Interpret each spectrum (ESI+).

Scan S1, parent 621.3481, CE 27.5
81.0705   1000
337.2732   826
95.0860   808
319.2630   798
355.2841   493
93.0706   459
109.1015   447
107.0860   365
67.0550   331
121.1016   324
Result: By mass alone: 121.1016 C9H13+, 109.1015 C8H13+, 107.0860 C8H11+, 95.0860 C7H11+. No formula scored well. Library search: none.

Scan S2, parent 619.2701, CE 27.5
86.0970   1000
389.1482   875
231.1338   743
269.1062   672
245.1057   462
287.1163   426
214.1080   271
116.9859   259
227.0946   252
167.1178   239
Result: By mass alone: 167.1178 C9H15N2O+. No formula scored well. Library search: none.

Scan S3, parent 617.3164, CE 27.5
333.2420   1000 C21H33O3+
81.0705   820 C6H9+
147.1168   512 C11H15+
95.0860   504 C7H11+
315.2316   501 C21H31O2+
93.0704   469 C7H9+
107.0859   460 C8H11+
151.1118   437 C10H15O+
81.0341   407 C5H5O+
123.1170   395 C9H15+
Result: Tentative composition C30H49O13+.

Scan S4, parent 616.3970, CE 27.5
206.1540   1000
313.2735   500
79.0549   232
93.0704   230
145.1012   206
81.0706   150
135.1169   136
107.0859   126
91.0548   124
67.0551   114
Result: Candidate ion formulas, none certain: C32H59NO8P+, score 0.79. Top candidate: [M+H]+ of C32H58NO8P. If C32H59NO8P+: assigned ions: 313.2735 C19H37O3+, 206.1540 C13H20NO+, 145.1012 C11H13+, 135.1169 C10H15+, 107.0859 C8H11+, 93.0704 C7H9+, 91.0548 C7H7+, 81.0706 C6H9+, 79.0549 C6H7+, 67.0551 C5H7+. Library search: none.

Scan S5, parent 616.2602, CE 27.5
209.0809   1000 C11H13O4+
149.0598   498 C9H9O2+
121.0651   284 C8H9O+
106.0417   260 C7H6O+•
193.0860   233 C11H13O3+
161.0597   221 C10H9O2+
177.0548   217 C10H9O3+
191.0701   208 C11H11O3+
181.0860   190 C10H13O3+
93.0341   120 C6H5O+
Result: [M+NH4]+ of C28H38O14; a weak lead is COc1cc(C=CCO)cc(OC)c1OC(CO)C(O)c1cc(OC)c(OC2OC(CO)C(O)C(O)C2O)c(OC)c1 or something close to it.

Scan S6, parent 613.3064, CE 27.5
271.1902   1000 C15H27O4+
95.0860   311 C7H11+
81.0705   260 C6H9+
161.1324   198 C12H17+
179.1434   168 C12H19O+
67.0550   146 C5H7+
105.0702   102 C8H9+
91.0547   99 C7H7+
119.0856   98 C9H11+
433.2435   88 C21H37O9+
Result: Likely formula C27H48O15 ([M+H]+, ion C27H49O15+).

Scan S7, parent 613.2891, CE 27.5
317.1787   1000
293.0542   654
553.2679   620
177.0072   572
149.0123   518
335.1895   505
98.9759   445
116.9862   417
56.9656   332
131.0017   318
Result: Precursor loses C2H4O2 to 553.2679. No formula scored well. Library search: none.

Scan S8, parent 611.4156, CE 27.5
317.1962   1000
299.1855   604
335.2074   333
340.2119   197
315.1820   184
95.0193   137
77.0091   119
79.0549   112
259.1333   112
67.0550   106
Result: No formula scored well. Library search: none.

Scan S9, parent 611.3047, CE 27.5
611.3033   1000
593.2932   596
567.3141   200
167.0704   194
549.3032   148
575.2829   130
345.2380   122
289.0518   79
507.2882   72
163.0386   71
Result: By mass alone: 167.0704 C9H11O3+. No formula scored well. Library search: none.

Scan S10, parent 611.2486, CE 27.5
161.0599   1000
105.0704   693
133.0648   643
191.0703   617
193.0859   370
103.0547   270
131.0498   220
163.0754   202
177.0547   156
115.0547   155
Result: Candidate ion formulas, none certain: C33H39O11+, score 0.89. Top candidate: [M+H]+ of C33H38O11. If C33H39O11+: assigned ions: 193.0859 C11H13O3+, 191.0703 C11H11O3+, 177.0547 C10H9O3+, 163.0754 C10H11O2+, 161.0599 C10H9O2+, 133.0648 C9H9O+, 131.0498 C9H7O+, 115.0547 C9H7+, 105.0704 C8H9+, 103.0547 C8H7+. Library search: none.

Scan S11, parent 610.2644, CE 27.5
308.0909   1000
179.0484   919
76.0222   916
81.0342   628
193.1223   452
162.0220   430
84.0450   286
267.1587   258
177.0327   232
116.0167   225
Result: No formula scored well. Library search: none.

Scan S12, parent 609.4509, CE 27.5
219.1742   1000 C15H23O+
93.0704   397 C7H9+
91.0548   377 C7H7+
79.0549   353 C6H7+
609.4501   330 C39H61O5+ precursor
81.0705   325 C6H9+
67.0550   320 C5H7+
105.0703   279 C8H9+
275.2004   244 C18H27O2+
95.0860   232 C7H11+
Result: Tentative composition C39H61O5+.

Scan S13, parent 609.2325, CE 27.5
191.0704   1000 C11H11O3+
181.0497   493 C9H9O4+
399.1439   310 C22H23O7+
403.2162   308
103.0549   284 C8H7+
163.0756   275 C10H11O2+
167.0703   262 C9H11O3+
131.0494   259 C9H7O+
107.0495   176 C7H7O+
245.0816   165 C14H13O4+
Result: Tentative composition C33H37O11+.

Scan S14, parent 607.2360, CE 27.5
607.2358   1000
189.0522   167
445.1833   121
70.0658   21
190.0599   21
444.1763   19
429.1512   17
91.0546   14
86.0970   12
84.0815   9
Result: Precursor loses C6H10O5 to 445.1833. By mass alone: 91.0546 C7H7+. No formula scored well. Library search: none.

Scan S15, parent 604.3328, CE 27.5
235.0963   1000 C13H15O4+
236.0998   774
191.0702   669 C11H11O3+
119.0858   582 C9H11+
135.0805   527 C9H11O+
81.0705   522 C6H9+
107.0859   474 C8H11+
105.0703   463 C8H9+
285.2212   434 C20H29O+
93.0704   410 C7H9+
Result: Tentative composition C29H50NO12+.

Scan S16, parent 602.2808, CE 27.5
167.0703   1000 C9H11O3+
405.1906   231 C22H29O7+
193.0859   153 C11H13O3+
387.1801   124
355.1538   123
163.0754   119 C10H11O2+
131.0491   63 C9H7O+
161.0596   56 C10H9O2+
107.0496   55 C7H7O+
133.0649   50 C9H9O+
Result: [M+NH4]+ of C28H40O13; a weak lead is COc1cc(CC(CO)C(COC2OC(CO)C(O)C(O)C2O)Cc2cc(OC)c(O)c(OC)c2)cc(OC)c1O or something close to it. Likely class: Lignan glycosides.
Candidates for C28H40O13 [M+NH4]+, with the chance of each: 0.23 COc1cc(CC(CO)C(COC2OC(CO)C(O)C(O)C2O)Cc2cc(OC)c(O)c(OC)c2)cc(OC)c1O; 0.04 COCC(Cc1cc(OC)c(O)c(OC)c1)C(COC1OC(CO)C(O)C(O)C1O)Cc1cc(O)c(O)c(OC)c1; 0.03 COc1cc(CC(CO)C(CO)Cc2cc(OC)c(OC3OC(CO)C(O)C(O)C3O)c(OC)c2)cc(OC)c1O; 0.70 not listed

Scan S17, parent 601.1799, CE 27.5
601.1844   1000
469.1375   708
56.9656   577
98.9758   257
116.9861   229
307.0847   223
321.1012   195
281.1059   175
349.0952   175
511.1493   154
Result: Precursor loses C5H8O4 to 469.1375. No formula scored well. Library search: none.

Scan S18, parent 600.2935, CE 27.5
179.0484   1000
76.0222   699 C2H6NS+
162.0220   393 C5H8NO3S+
308.0908   320 C10H18N3O6S+
275.2004   260 C18H27O2+
116.0167   223 C4H6NOS+
293.2109   215 C18H29O3+
58.9958   157 C2H3S+
233.0590   137
81.0705   132 C6H9+
Result: Tentative composition C28H46N3O9S+. Likely class: Carboxylic acids and derivatives.

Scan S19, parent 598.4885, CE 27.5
89.0603   1000
133.0859   582
57.0707   321 C4H9+
71.0863   320 C5H11+
177.1121   239
85.1018   193 C6H13+
73.0655   97 C4H9O+
581.4653   82
117.0912   64 C6H13O2+
299.2944   62 C19H39O2+
Result: [M+NH4]+ of C31H64O9; a weak lead is CCCCCCCCCCCCCCCOCCOCCOCCOCCOCCOCCOCCOCCO or something close to it.
Candidates for C31H64O9 [M+NH4]+, with the chance of each: 0.64 CCCCCCCCCCCCCCCOCCOCCOCCOCCOCCOCCOCCOCCO; 0.36 not listed

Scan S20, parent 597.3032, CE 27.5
337.2734   1000 C21H37O3+
81.0706   301 C6H9+
67.0551   256 C5H7+
98.9846   230 H4O4P+
95.0860   194 C7H11+
69.0706   148 C5H9+
55.0551   118 C4H7+
79.0549   111 C6H7+
109.1015   104 C8H13+
93.0703   91 C7H9+
Result: Tentatively the lipid LPI 18:2 (C27H49O12P, [M+H]+).

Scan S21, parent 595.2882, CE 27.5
335.2577   1000 C21H35O3+
67.0550   312 C5H7+
81.0706   303 C6H9+
98.9846   259 H4O4P+
95.0862   238 C7H11+
79.0550   167 C6H7+
93.0702   159 C7H9+
107.0860   127 C8H11+
81.0341   105 C5H5O+
55.0550   100 C4H7+
Result: Probably LPI 18:3, C27H47O12P, as [M+H]+.

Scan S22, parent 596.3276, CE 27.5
295.2267   1000 C18H31O3+
97.1017   287 C7H13+
277.2161   283 C18H29O2+
139.1117   278 C9H15O+
69.0707   246 C5H9+
109.1015   211 C8H13+
81.0705   185 C6H9+
313.2369   176 C18H33O4+
95.0860   170 C7H11+
85.0291   156 C4H5O2+
Result: Tentative composition C27H50NO13+. This spectrum alone may not be enough to confirm it.

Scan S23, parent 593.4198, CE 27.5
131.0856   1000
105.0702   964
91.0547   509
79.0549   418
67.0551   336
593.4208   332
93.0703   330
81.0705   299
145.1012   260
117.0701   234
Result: Candidate ion formulas, none certain: C38H57O5+, score 0.63. If C38H57O5+: peaks explained: 145.1012 C11H13+, 131.0856 C10H11+, 117.0701 C9H9+, 105.0702 C8H9+, 93.0703 C7H9+, 91.0547 C7H7+, 81.0705 C6H9+, 79.0549 C6H7+, 67.0551 C5H7+. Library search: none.

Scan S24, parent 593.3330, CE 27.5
207.1380   1000 C13H19O2+
123.1170   610 C9H15+
351.1806   596 C19H27O6+
189.1275   571 C13H17O+
85.0290   564 C4H5O2+
95.0860   535 C7H11+
147.1167   392 C11H15+
333.1695   362 C19H25O5+
119.0857   334 C9H11+
149.0961   320 C10H13O+
Result: Tentative composition C32H49O10+.

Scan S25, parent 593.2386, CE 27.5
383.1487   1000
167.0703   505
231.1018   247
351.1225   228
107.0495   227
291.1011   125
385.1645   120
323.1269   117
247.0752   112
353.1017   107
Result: Candidate ion formulas, none certain: C33H37O10+, score 0.68. Top candidate: [M+H]+ of C33H36O10. If C33H37O10+: fragments: 385.1645 C22H25O6+, 383.1487 C22H23O6+, 353.1017 C20H17O6+, 351.1225 C21H19O5+, 291.1011 C19H15O3+, 247.0752 C17H11O2+, 231.1018 C14H15O3+, 167.0703 C9H11O3+, 107.0495 C7H7O+. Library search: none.

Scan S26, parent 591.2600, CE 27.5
591.2600   1000 C35H35N4O5+ precursor
487.2498   208 C32H31N4O+
531.2392   148 C33H31N4O3+ (loss of C2H4O2)
444.2337   71 C32H30NO+
473.2361   58 C33H31NO2+•
429.2083   54 C29H25N4+
532.2479   52
445.2422   50
459.2543   49
430.2151   46
Result: Tentative composition C35H35N4O5+.
Candidates for C35H34N4O5 [M+H]+, with the chance of each: 0.07 C=CC1=C(C)C2=NC1=CC1=NC(=Cc3[nH]c(c(=C(O)CC(=O)OC)c3C)=CC3=NC(=C2)C(C)=C3CCC(=O)O)C(C=C)=C1C; 0.05 C=Cc1c(C)c2cc3nc(c4c5nc(cc6[nH]c(cc1[nH]2)c(C)c6CC)C(C)=C5C(=O)OC(=O)C4)C1(CC1CC(=O)O)C3C; 0.88 not listed

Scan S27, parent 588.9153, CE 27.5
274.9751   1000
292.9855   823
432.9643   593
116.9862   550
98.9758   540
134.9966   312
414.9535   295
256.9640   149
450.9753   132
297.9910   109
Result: Likely inorganic or metal-containing ion.

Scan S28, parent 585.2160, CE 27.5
585.2154   1000 C25H38NaO14+ precursor
453.1718   130
423.1608   94
291.1207   76 C14H20NaO5+
203.0525   42 C6H12NaO6+
361.1625   36 C18H26NaO6+
377.1572   36 C18H26NaO7+
105.0703   35 C8H9+
173.0424   34 C5H10NaO5+
567.2056   34 C25H36NaO13+ (loss of H2O)
Result: Likely formula C25H38O14 ([M+Na]+, ion C25H38NaO14+).

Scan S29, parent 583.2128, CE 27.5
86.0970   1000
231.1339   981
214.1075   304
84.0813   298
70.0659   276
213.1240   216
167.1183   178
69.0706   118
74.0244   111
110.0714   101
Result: By mass alone: 167.1183 C9H15N2O+, 110.0714 C5H8N3+, 84.0813 C5H10N+. Possible markers: 84.0813 (lysine or pipecolate immonium). No formula scored well. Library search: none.

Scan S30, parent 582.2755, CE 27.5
253.1438   1000 C14H21O4+
147.1168   790 C11H15+
235.1329   705 C14H19O3+
93.0704   646 C7H9+
165.1275   599 C11H17O+
217.1225   555 C14H17O2+
81.0705   502 C6H9+
105.0703   468 C8H9+
121.0651   463 C8H9O+
70.0659   451
Result: Tentative composition C25H44NO14+.

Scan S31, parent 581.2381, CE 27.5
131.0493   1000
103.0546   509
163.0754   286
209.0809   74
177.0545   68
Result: Candidate ion formulas, none certain: C32H37O10+, score 0.80. If C32H37O10+: fragment formulas: 209.0809 C11H13O4+, 177.0545 C10H9O3+, 163.0754 C10H11O2+, 131.0493 C9H7O+, 103.0546 C8H7+. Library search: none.

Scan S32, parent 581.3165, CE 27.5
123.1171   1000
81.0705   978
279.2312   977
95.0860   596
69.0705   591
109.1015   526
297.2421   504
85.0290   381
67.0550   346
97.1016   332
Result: By mass alone: 123.1171 C9H15+, 109.1015 C8H13+, 97.1016 C7H13+, 95.0860 C7H11+. No formula scored well. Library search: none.

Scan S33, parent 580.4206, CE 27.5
81.0705   1000 C6H9+
67.0550   985 C5H7+
93.0703   676 C7H9+
79.0548   626 C6H7+
545.3826   567 C33H53O6+ (loss of H2O + NH3)
335.2583   542 C21H35O3+
285.1700   491 C15H25O5+
95.0860   481 C7H11+
91.0547   448 C7H7+
135.1168   438 C10H15+
Result: Tentative composition C33H58NO7+.

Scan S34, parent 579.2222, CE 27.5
177.0547   1000 C10H9O3+
161.0598   676 C10H9O2+
193.0861   529 C11H13O3+
133.0649   412 C9H9O+
105.0703   373 C8H9+
149.0600   326 C9H9O2+
131.0493   281 C9H7O+
369.1337   277 C21H21O6+
103.0547   234 C8H7+
107.0496   215 C7H7O+
Result: Tentative composition C32H35O10+.

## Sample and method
Study organism: Hemerocallis fulva
Acquired on: Q Exactive
Data set: Reference metabolome of Hemerocallis fulva, several tissues, redundant spectra removed
